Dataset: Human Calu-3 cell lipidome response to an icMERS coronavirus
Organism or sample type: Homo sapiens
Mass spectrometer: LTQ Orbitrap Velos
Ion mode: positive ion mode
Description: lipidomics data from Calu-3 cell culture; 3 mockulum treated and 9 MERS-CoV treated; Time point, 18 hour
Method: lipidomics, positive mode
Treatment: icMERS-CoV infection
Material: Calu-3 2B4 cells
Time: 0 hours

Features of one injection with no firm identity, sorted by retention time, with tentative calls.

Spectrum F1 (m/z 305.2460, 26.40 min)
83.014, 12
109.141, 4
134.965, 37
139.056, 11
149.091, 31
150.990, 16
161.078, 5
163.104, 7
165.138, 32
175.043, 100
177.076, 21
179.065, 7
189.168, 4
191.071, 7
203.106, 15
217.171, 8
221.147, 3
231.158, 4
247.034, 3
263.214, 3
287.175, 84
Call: The ion is C20H33O2+. A better scan would help confirm this. Much of the strong signal is not assigned to this ion.

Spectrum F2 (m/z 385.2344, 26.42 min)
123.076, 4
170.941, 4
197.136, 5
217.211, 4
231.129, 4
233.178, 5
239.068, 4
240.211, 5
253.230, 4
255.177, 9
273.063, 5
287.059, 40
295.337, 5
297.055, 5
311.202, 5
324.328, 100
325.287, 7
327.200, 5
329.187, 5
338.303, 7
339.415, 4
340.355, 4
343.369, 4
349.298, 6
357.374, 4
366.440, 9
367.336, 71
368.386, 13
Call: The ion is C22H34NaO4+. A better scan would help confirm this. Much of the strong signal is not assigned to this ion.

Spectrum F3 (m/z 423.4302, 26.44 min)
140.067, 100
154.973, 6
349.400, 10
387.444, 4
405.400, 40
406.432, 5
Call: Ion formula probably C27H55N2O+. A better scan would help confirm this. Much of the strong signal is not assigned to this ion.

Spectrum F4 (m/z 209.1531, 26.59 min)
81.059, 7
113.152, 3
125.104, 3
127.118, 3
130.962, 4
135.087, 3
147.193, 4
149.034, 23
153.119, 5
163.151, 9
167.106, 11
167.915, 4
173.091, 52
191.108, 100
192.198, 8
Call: The ion is C13H21O2+. A better scan would help confirm this. Much of the strong signal is not assigned to this ion.

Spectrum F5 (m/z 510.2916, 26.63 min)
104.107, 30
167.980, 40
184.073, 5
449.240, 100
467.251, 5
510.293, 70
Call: Small ions: 104.107 C5H14NO+. Possible markers: 104.107 (choline). Tentative formulas, best first: C27H41N3NaO5+, score 0.09.

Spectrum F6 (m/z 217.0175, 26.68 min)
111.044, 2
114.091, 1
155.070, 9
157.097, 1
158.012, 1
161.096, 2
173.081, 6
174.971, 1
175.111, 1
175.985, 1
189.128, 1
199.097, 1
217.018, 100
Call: Precursor loses C3H6 to 174.971. Small ions: 111.044 C6H7O2+.

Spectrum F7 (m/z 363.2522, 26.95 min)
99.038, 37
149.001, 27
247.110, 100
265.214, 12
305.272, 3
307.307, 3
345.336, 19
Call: The ion is C22H35O4+. A better scan would help confirm this. Much of the strong signal is not assigned to this ion.

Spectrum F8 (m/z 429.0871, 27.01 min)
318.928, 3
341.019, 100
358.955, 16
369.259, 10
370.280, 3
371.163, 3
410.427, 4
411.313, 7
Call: Likely siloxane background ion. A better scan would help confirm this.

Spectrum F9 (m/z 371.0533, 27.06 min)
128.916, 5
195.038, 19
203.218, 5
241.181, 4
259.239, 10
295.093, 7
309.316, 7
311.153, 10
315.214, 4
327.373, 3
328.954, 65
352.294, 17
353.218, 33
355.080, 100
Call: Likely metal adduct ion. A better scan would help confirm this.

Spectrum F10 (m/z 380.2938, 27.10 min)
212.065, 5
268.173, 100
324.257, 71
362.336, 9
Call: The ion is C26H38NO+. A better scan would help confirm this. Much of the strong signal is not assigned to this ion.

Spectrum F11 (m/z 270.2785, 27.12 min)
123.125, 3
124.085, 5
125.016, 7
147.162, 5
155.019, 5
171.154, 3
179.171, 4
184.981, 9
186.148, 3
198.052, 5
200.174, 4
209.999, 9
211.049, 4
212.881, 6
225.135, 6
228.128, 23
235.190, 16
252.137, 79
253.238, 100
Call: Ion formula probably C17H36NO+. A better scan would help confirm this. Much of the strong signal is not assigned to this ion.

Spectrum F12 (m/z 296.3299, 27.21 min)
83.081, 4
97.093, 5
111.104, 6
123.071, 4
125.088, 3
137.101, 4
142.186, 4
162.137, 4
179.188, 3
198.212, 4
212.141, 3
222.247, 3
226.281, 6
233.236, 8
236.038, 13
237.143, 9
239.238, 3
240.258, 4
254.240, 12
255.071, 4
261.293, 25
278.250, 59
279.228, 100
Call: Ion formula probably C20H42N+. Another ion of the same compound would help confirm this. Much of the strong signal is not assigned to this ion.

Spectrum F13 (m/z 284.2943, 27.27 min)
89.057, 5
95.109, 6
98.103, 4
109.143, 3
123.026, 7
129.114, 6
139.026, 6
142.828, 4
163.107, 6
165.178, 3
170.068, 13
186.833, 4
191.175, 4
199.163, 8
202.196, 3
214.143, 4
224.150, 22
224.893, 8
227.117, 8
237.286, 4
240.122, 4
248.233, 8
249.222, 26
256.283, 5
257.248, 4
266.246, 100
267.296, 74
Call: Ion formula probably C18H38NO+. Much of the strong signal is not assigned to this ion.

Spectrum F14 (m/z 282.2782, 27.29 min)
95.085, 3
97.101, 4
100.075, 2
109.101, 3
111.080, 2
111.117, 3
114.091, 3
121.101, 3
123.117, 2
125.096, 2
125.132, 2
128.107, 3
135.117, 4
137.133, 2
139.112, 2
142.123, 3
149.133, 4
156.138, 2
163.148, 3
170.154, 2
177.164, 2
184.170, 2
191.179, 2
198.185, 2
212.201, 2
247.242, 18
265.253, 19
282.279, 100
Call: A weak lead: FA 18:1 amide, C18H35NO, [M+H]+.
Annotated peaks: 95.085 = C7H11+; 97.101 = C7H13+; 100.075 = C5H10NO+; 109.101 = C8H13+; 111.080 = C7H11O+; 111.117 = C8H15+; 114.091 = C6H12NO+; 121.101 = C9H13+; 123.117 = C9H15+; 125.096 = C8H13O+; 125.132 = C9H17+; 128.107 = C7H14NO+; 135.117 = C10H15+; 137.133 = C10H17+; 139.112 = C9H15O+; 142.123 = C8H16NO+; 149.133 = C11H17+; 156.138 = C9H18NO+; 170.154 = C10H20NO+; 184.170 = C11H22NO+ (C7H14 lost); 198.185 = C12H24NO+ (C6H12 lost); 212.201 = C13H26NO+ (C5H10 lost); 247.242 = C18H31+ (H2O + NH3 lost); 265.253 = C18H33O+ (NH3 lost); 282.279 = C18H36NO+ precursor

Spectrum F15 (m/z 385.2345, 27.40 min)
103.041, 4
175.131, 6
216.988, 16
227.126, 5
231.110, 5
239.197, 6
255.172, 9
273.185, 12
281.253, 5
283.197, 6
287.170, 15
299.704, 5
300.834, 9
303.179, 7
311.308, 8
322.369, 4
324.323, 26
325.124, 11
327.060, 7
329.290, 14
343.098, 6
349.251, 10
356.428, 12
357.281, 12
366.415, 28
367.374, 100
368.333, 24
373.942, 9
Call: Ion formula probably C22H34NaO4+. A better scan would help confirm this.

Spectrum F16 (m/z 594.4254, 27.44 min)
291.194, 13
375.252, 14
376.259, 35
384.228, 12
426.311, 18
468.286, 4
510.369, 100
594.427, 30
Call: Tentative formulas, best first: C36H56N3O4+, score 0.47.

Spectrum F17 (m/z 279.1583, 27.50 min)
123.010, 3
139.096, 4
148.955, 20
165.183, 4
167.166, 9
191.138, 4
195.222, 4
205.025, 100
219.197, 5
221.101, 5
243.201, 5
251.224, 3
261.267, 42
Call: The ion is C16H23O4+. A better scan would help confirm this. Much of the strong signal is not assigned to this ion.

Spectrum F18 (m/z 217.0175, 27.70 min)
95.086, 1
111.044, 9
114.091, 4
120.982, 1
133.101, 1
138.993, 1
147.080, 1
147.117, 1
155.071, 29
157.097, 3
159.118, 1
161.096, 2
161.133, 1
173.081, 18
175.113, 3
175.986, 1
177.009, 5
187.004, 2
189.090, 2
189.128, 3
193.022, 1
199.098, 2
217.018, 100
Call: Small ions: 111.044 C6H7O2+.

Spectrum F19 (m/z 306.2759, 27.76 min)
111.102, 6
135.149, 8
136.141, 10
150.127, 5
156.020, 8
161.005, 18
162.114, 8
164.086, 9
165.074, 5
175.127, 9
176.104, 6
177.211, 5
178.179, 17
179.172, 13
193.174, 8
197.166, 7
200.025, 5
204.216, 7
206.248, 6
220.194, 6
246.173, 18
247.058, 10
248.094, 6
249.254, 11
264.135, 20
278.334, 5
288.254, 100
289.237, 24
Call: Ion formula probably C18H37NNaO+. Another ion of the same compound would help confirm this. Much of the strong signal is not assigned to this ion.
